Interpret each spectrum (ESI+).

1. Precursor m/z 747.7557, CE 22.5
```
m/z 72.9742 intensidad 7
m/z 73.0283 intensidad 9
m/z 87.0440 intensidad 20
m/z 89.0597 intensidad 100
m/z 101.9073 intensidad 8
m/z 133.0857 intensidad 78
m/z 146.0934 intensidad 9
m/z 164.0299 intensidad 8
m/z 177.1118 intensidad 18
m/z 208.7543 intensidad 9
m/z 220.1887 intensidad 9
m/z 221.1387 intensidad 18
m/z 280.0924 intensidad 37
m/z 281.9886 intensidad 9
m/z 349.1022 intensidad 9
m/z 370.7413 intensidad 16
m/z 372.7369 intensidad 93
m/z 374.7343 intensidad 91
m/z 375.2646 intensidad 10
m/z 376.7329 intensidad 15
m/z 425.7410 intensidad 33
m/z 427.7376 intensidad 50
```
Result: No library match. Formula: undetermined. Fragments with one fitting formula: 89.0597 C4H9O2+, 87.0440 C4H7O2+, 73.0283 C3H5O2+. Possible markers: 89.0597 (polyethylene glycol unit). RT = 0.7 min

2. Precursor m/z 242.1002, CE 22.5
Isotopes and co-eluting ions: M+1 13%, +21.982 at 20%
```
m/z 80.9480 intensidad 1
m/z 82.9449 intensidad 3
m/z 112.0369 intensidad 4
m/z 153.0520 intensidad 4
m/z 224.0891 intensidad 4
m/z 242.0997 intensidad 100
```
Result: [M+Na]+ of C9H17NO5; best candidate, uncertain: pantothenic acid, CC(C)(CO)C(O)C(=O)NCCC(=O)O. RT = 0.7 min.
Structure candidates for C9H17NO5 [M+Na]+, most likely first: pantothenic acid, CC(C)(CO)C(O)C(=O)NCCC(=O)O (0.58); 3-[(2,4-dihydroxy-4-methylpentanoyl)amino]propanoic acid, CC(C)(O)CC(O)C(=O)NCCC(=O)O (0.03); CC(C)(CO)C(O)C(=O)OCCC(N)=O (0.03); none of these (0.36)
Fragment ions: 112.0369 = C3H7NNaO2+; 153.0520 = C6H10NaO3+; 224.0891 = C9H15NNaO4+; 242.0997 = C9H17NNaO5+ precursor

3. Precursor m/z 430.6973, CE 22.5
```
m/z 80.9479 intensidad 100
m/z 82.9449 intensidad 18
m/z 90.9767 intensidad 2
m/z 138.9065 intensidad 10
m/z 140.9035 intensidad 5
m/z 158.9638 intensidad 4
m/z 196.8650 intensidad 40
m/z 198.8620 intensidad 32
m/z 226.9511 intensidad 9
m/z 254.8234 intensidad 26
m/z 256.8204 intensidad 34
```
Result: Reads as inorganic or metal-containing ion. RT = 0.7 min

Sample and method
Sample origin: Homo sapiens
Acquired on: Thermo Q Exactive Orbitrap
Method: Reversed phase; Acquity CSH C18 (100 x 2.1mm, 1.7um)
Strain: HepG2
Material: HepG2 cells
Time: 24 h
Treatment: desaturase inhibitor
Sample: variable: SDC_i
Study: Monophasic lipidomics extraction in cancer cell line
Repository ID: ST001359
